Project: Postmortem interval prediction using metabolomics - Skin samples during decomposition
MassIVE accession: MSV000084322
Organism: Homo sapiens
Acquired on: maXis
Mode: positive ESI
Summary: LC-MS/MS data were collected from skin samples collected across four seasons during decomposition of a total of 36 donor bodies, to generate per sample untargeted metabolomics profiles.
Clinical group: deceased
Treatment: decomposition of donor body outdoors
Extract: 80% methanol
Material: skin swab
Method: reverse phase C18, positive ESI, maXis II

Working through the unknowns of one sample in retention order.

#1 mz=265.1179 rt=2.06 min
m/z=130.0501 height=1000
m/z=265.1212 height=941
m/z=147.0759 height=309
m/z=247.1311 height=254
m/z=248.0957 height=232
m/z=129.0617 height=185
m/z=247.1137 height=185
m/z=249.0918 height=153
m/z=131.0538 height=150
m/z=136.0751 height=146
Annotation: [M+H]+ of C13H16N2O4; best candidate, uncertain: Phenylacetylglutamine, NC(=O)CCC(NC(=O)Cc1ccccc1)C(=O)O. (p = 0.57).
Annotated peaks: 130.0501 = C5H8NO3+; 136.0751 = C8H10NO+; 147.0759 = C5H11N2O3+; 265.1212 = precursor
Chance of each structure for C13H16N2O4 [M+H]+: Phenylacetylglutamine, NC(=O)CCC(NC(=O)Cc1ccccc1)C(=O)O: 57%; none of these: 43%

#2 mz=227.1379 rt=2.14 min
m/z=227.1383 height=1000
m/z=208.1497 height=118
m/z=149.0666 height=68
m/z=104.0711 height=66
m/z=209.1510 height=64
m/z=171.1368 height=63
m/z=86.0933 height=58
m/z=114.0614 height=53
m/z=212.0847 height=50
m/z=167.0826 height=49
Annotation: Best ion formula, uncertain: C11H19N2O3+. The call may need more than this one scan.

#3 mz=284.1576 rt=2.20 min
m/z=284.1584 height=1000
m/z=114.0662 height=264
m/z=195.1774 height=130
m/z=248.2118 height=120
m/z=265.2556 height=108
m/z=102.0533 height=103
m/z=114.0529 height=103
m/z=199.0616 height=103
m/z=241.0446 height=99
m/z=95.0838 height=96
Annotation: Fragments with one fitting formula: 102.0533 C4H8NO2+.

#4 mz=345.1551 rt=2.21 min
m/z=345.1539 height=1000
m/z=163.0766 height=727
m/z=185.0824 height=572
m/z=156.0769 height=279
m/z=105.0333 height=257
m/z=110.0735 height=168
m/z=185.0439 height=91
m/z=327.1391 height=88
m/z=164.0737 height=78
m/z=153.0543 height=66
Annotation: Ion C17H21N4O4+, likely [M+H]+ of C17H20N4O4; structure open. This scan alone may not settle the call. (p = 0.75).
Annotated peaks: 105.0333 = C7H5O+; 153.0543 = C8H9O3+; 156.0769 = C6H10N3O2+; 163.0766 = C10H11O2+; 345.1539 = precursor
Chance of each structure for C17H20N4O4 [M+H]+: O=C(CC(=O)NC(Cc1cnc[nH]1)C(=O)O)NCCc1ccccc1 (in silico): 16%; none of these: 84%

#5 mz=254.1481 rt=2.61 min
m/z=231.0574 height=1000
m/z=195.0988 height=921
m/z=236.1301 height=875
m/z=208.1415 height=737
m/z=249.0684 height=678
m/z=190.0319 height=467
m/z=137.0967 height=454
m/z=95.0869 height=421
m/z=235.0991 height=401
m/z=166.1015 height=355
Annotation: Precursor loses CH2O2 to 208.1415. Fragments with one fitting formula: 95.0869 C7H11+.

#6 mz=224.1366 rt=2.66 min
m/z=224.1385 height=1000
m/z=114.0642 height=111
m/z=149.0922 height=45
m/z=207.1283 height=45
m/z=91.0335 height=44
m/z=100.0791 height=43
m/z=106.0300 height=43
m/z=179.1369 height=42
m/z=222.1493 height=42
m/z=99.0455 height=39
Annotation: Fragments with one fitting formula: 99.0455 C5H7O2+.

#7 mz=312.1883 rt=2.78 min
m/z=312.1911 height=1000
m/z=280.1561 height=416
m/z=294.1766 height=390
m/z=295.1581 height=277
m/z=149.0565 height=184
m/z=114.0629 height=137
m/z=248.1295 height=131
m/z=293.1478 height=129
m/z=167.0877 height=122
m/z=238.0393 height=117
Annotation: Best ion formula, uncertain: C15H26N3O4+. The call may need more than this one scan.

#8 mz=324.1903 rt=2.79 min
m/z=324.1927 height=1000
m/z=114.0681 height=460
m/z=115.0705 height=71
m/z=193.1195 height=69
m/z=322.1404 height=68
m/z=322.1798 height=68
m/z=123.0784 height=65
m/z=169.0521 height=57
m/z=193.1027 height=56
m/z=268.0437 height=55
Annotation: Candidate ion formulas, none certain: C16H26N3O4+ (score 0.08, explains 59%).

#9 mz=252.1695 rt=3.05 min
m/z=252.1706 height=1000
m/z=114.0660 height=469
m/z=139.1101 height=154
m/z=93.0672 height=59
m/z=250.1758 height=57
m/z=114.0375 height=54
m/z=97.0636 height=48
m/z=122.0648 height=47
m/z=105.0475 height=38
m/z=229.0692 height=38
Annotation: Candidate ion formulas, none certain: C13H22N3O2+ (score 0.61, explains 49%). If right, neutral C13H21N3O2, [M+H]+. Under C13H22N3O2+: fragment formulas: 114.0660 C4H8N3O+, 93.0672 C2H9N2O2+.

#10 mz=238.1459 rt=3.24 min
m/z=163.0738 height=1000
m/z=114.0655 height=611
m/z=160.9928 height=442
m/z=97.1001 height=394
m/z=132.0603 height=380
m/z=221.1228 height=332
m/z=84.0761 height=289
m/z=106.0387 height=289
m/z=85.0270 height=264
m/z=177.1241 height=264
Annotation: Unassigned.

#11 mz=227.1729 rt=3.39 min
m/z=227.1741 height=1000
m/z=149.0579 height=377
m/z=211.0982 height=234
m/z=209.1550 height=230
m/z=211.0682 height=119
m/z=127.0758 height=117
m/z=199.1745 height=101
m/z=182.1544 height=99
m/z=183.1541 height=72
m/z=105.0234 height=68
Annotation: No annotation.

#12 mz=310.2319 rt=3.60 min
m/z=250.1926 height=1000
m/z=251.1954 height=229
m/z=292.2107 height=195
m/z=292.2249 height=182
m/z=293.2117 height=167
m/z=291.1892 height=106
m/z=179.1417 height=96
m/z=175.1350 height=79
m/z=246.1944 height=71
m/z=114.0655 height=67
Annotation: Not annotated.

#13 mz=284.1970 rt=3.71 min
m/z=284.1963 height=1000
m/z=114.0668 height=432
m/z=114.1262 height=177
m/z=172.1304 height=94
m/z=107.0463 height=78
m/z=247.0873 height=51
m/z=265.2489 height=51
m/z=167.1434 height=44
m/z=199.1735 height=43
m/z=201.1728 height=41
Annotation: Fragments with one fitting formula: 114.1262 C7H16N+. Candidate ion formulas, none certain: C14H26N3O3+ (score 0.36, explains 49%).

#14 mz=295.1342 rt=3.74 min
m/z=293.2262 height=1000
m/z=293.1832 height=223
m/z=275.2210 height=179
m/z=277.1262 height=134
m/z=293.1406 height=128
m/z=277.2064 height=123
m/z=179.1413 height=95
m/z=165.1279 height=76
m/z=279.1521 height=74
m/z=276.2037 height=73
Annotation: Best ion formula, uncertain: C19H19O3+. This scan alone may not settle the call.

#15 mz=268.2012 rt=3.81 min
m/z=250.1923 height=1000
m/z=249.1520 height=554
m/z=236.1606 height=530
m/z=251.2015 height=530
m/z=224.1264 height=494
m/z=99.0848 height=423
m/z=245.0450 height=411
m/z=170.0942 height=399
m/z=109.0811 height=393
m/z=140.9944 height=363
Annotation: Precursor loses H2O to 250.1923.

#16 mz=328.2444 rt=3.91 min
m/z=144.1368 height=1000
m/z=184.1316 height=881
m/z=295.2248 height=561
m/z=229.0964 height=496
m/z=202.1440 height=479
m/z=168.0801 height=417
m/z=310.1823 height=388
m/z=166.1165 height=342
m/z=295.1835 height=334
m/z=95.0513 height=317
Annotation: Best ion formula, uncertain: C18H34NO4+. This scan alone may not settle the call.

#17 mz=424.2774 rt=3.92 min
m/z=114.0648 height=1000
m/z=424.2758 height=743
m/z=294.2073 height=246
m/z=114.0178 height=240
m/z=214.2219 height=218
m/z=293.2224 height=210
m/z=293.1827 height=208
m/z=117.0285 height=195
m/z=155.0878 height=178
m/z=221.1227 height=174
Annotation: Fragments with one fitting formula: 114.0648 C4H8N3O+, 114.0178 C4H4NO3+.

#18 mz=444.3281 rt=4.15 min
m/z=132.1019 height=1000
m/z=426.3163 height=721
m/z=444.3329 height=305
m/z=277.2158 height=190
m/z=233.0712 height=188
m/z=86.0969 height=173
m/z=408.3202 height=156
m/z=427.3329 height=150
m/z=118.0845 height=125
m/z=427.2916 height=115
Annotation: Precursor loses H2O to 426.3163. Fragments with one fitting formula: 86.0969 C5H12N+. Possible markers: 86.0969 (leucine or isoleucine immonium).

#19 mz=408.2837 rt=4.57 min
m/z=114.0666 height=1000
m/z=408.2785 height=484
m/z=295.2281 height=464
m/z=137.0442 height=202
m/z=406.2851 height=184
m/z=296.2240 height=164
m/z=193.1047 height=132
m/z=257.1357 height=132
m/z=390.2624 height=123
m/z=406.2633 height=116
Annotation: Candidate ion formulas, none certain: C22H38N3O4+ (score 0.12, explains 66%).

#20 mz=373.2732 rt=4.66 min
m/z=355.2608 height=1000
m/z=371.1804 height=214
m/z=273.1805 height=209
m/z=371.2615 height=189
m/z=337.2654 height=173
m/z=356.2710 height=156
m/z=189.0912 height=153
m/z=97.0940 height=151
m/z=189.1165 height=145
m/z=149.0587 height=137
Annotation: Best ion formula, uncertain: C24H37O3+.

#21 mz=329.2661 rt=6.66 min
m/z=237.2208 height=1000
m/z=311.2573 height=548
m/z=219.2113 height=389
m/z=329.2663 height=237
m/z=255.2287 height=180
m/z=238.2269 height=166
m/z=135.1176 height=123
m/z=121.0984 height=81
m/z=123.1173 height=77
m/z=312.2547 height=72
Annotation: Probably MG 16:1, C19H36O4, as [M+H]+. (p = 0.77).
Annotated peaks: 123.1173 = C9H15+; 135.1176 = C10H15+; 219.2113 = C16H27+; 237.2208 = C16H29O+ (C3H8O3 lost); 311.2573 = C19H35O3+ (H2O lost); 329.2663 = precursor

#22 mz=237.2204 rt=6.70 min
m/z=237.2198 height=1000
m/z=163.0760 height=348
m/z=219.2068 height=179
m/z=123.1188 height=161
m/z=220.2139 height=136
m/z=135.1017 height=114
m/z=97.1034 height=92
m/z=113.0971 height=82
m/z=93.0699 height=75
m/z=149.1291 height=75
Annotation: Best ion formula, uncertain: C16H29O+. This ion alone may not settle the call.

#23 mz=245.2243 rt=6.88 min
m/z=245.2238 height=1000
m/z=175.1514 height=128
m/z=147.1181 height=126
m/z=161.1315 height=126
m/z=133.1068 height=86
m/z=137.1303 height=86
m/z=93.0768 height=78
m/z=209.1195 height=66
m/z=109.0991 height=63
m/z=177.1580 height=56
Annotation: Unassigned.

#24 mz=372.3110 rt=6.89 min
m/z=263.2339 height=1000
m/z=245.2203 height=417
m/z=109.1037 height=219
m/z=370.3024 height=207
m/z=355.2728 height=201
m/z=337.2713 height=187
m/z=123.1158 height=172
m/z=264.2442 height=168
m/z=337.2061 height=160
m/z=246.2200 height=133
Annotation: Ion formula C21H42NO4+; adduct and structure open. Some main peaks are unassigned, so the spectrum may be mixed.

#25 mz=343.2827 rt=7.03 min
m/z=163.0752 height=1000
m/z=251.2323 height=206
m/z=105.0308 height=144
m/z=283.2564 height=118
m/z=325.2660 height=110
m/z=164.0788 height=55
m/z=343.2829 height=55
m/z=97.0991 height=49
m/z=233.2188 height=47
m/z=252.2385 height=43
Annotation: Candidate ion formulas, none certain: C20H39O4+ (score 0.23, explains 32%).

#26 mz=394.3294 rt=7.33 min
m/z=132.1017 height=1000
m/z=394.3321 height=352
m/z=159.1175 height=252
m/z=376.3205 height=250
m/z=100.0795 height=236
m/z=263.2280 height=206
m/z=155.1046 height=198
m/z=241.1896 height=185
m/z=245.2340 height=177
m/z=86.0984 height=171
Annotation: A weak lead: FA 18:2 amide of leucine, C24H43NO3, [M+H]+.

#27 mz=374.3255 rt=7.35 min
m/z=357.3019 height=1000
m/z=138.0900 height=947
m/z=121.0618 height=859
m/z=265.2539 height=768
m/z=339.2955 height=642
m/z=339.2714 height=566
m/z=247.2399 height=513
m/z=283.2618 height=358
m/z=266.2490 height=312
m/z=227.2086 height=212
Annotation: Best ion formula, uncertain: C21H44NO4+. Some main peaks are unassigned, so the spectrum may be mixed.

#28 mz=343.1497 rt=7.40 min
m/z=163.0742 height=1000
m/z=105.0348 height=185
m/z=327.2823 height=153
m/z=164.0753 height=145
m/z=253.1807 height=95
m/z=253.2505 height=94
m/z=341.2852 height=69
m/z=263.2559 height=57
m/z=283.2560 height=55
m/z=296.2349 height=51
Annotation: [M+H]+ of C20H22O5; best candidate, uncertain: Di(propylene glycol) dibenzoate, CC(COCC(C)OC(=O)c1ccccc1)OC(=O)c1ccccc1. (p = 0.52).
Annotated peaks: 105.0348 = C7H5O+; 163.0742 = C10H11O2+
Chance of each structure for C20H22O5 [M+H]+: Di(propylene glycol) dibenzoate, CC(COCC(C)OC(=O)c1ccccc1)OC(=O)c1ccccc1: 52%; none of these: 48%

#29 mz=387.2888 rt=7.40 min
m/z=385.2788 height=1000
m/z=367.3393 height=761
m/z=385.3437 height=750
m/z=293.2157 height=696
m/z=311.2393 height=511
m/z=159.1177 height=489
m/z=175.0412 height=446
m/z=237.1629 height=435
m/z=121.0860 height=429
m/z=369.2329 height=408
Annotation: Fragments with one fitting formula: 121.0860 C5H13O3+.

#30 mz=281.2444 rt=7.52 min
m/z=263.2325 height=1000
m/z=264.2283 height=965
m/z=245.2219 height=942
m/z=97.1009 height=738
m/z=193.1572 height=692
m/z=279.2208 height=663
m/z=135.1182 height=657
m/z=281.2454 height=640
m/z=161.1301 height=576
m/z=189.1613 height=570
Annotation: Ion formula C18H33O2+; adduct and structure open. This scan alone may not settle the call. Some main peaks are unassigned, so the spectrum may be mixed.

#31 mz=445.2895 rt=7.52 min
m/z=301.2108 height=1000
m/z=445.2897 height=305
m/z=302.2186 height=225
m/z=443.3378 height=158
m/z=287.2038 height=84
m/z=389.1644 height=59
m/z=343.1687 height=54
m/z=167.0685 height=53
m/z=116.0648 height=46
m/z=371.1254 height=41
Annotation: Candidate ion formulas, none certain: C22H41N2O7+ (score 0.10, explains 58%).

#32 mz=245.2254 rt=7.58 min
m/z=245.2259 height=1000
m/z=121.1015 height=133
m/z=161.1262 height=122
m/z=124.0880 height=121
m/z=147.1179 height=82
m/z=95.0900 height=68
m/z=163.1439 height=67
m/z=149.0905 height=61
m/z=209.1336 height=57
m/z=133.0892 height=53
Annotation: Ion formula C18H29+; adduct and structure open. This ion alone may not settle the call.

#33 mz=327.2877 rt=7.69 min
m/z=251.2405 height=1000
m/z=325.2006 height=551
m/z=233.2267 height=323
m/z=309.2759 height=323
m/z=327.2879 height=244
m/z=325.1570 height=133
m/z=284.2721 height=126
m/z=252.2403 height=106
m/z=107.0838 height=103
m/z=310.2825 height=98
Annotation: Best ion formula, uncertain: C20H39O3+. Some main peaks are unassigned, so the spectrum may be mixed.

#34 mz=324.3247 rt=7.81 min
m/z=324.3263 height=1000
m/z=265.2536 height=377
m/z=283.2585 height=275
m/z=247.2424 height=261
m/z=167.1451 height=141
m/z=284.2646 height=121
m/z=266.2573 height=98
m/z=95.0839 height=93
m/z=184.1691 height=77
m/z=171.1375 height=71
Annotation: Precursor loses C3H9N to 265.2536.
